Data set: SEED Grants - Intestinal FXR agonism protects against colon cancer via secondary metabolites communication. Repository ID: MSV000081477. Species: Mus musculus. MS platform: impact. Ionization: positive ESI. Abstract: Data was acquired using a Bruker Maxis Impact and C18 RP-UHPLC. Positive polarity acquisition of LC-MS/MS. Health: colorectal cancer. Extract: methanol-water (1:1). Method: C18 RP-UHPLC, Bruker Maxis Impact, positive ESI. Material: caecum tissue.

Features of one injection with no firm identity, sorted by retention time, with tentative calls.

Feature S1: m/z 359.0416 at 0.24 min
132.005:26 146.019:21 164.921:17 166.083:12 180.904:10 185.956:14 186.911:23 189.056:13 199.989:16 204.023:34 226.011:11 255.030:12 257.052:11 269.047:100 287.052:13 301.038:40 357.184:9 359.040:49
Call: Tentative composition C10H8N8NaO6+. This ion alone may not settle the call.

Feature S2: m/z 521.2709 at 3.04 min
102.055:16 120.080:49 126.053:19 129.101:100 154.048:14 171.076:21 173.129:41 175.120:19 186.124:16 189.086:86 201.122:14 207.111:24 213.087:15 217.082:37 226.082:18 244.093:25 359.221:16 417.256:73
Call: Mass differences fit C6H10O5 to 359.221. Small ions: 102.055 C4H8NO2+. No confident formula. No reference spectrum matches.

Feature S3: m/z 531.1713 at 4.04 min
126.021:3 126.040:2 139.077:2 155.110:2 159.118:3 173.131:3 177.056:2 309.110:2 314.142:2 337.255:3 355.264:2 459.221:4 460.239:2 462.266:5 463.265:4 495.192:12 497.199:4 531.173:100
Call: Mass differences fit HCl to 495.192. No confident formula. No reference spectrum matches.

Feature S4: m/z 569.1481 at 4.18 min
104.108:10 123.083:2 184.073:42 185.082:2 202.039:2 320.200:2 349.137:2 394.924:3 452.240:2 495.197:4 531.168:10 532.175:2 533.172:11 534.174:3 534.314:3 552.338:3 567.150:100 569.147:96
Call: Mass differences fit HCl to 533.172. Small ions: 104.108 C5H14NO+. No confident formula. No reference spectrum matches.

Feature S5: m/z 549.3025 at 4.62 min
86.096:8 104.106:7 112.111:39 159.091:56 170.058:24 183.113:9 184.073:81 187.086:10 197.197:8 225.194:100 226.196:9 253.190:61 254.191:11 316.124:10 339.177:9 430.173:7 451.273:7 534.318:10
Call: Mass differences fit C12H20O10 to 225.194. Small ions: 112.111 C7H14N+, 104.106 C5H14NO+, 86.096 C5H12N+. No confident formula. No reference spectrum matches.

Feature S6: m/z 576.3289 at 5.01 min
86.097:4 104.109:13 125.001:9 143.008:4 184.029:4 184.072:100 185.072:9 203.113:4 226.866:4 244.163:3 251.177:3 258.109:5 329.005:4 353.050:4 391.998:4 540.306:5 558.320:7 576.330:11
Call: Likely formula C28H50NO9P ([M+H]+, ion C28H51NO9P+).
Fragment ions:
576.330: C28H51NO9P+ (precursor)
558.320: C28H49NO8P+ (H2O lost)
540.306: C28H47NO7P+ (2 H2O lost)
86.097: C5H12N+

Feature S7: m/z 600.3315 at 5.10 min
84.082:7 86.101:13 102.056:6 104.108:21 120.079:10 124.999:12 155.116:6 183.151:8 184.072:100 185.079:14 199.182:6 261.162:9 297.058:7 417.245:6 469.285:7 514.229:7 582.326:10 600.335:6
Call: Tentative composition C30H51NO9P+.
Fragment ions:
600.335: C30H51NO9P+ (precursor)
469.285: C29H42O3P+
124.999: C2H6O4P+
120.079: C8H10N+
104.108: C5H14NO+
102.056: C4H8NO2+
84.082: C5H10N+

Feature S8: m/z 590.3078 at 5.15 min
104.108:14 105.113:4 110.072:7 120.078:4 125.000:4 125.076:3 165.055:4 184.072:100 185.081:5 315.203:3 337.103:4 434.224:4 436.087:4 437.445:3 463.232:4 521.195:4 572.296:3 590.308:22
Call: Tentative composition C28H49NO10P+.
Possible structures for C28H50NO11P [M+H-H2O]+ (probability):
2-(prostaglandin G2)-glycero-3-phosphocholine, CCCCCC(C=CC1C2CC(OO2)C1CC=CCCCC(=O)OC(CO)COP(=O)([O-])OCC[N+](C)(C)C)OO: 15%
not listed: 85%
Fragment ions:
590.308: C28H49NO10P+ (precursor)
337.103: C13H22O8P+
185.081: C9H13O4+
125.000: C2H6O4P+
104.108: C5H14NO+

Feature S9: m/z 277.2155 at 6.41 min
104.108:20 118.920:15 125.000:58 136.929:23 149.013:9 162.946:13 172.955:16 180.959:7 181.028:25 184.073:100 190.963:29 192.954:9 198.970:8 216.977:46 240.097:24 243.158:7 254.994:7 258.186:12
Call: Small ions: 104.108 C5H14NO+. No confident formula. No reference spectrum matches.

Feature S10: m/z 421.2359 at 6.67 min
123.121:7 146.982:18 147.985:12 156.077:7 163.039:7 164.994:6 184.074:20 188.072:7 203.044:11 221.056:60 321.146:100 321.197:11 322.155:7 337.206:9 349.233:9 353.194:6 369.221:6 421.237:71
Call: Tentatively Tri(butoxyethyl)phosphate, CCCCOCCOP(=O)(OCCOCCCC)OCCOCCCC (C18H39O7P, [M+Na]+). Class: Organic phosphoric acids and derivatives.
Possible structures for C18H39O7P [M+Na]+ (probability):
Tri(butoxyethyl)phosphate, CCCCOCCOP(=O)(OCCOCCCC)OCCOCCCC: 63%
not listed: 37%
Fragment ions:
421.237: C18H39NaO7P+ (precursor)
321.146: C12H27NaO6P+

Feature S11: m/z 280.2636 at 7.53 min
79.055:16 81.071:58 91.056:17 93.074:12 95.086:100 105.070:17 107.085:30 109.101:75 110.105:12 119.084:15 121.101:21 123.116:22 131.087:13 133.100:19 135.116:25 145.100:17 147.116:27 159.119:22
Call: Tentative composition C18H34NO+.
Fragment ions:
147.116: C11H15+
145.100: C11H13+
135.116: C10H15+
133.100: C10H13+
131.087: C10H11+
123.116: C9H15+
121.101: C9H13+
119.084: C9H11+
109.101: C8H13+
107.085: C8H11+
105.070: C8H9+
95.086: C7H11+
91.056: C7H7+
81.071: C6H9+
79.055: C6H7+

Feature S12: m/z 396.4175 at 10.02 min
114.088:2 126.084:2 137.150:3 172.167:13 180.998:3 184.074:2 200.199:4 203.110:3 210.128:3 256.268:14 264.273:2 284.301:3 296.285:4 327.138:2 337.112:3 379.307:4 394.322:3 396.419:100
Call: Tentative composition C26H54NO+. This scan alone may not settle the call.
